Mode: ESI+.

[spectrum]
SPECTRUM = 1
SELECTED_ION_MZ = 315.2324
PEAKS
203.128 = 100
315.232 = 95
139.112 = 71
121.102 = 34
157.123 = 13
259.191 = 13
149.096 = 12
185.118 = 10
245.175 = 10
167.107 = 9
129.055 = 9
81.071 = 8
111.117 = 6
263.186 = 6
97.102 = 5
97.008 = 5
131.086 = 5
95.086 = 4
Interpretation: Composition C21H31O2+; not identified further. A better scan would help confirm this. Confidence 0.98. The spectrum may be mixed. It comes off at 3.7 min. Collision energy 27.5.
Structure candidates for C21H30O2 [M+H]+, most likely first: delta9-Tetrahydrocannabinol, CCCCCc1cc(O)c2c(c1)OC(C)(C)C1CCC(C)=CC21 0.27 | something else 0.73
Peaks: m/z 315.232 precursor | m/z 167.107 C10H15O2+ | m/z 157.123 C9H17O2+ | m/z 149.096 C10H13O+ | m/z 139.112 C9H15O+ | m/z 131.086 C10H11+ | m/z 121.102 C9H13+ | m/z 111.117 C8H15+ | m/z 97.102 C7H13+ | m/z 95.086 C7H11+ | m/z 81.071 C6H9+

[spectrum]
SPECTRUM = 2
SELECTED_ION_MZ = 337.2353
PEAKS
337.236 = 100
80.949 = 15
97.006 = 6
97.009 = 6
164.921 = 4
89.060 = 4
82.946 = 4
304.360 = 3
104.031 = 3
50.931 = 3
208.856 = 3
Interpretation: Composition C18H34NaO4+; not identified further. Another ion of the same compound would help confirm this. It comes off at 3.7 min. Collision energy 27.5.

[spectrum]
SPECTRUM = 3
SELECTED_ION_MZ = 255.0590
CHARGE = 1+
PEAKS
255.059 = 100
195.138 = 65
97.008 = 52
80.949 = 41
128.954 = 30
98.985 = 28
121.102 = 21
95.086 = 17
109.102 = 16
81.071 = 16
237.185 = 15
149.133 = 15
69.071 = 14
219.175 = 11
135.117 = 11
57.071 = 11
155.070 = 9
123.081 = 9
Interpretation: No annotation. It comes off at 3.7 min. Collision energy 27.5.

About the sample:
Acquired on: Thermo Q Exactive Orbitrap
This injection: run type: blank; method: ACN phase; reversed phase C18; positive mode
Study: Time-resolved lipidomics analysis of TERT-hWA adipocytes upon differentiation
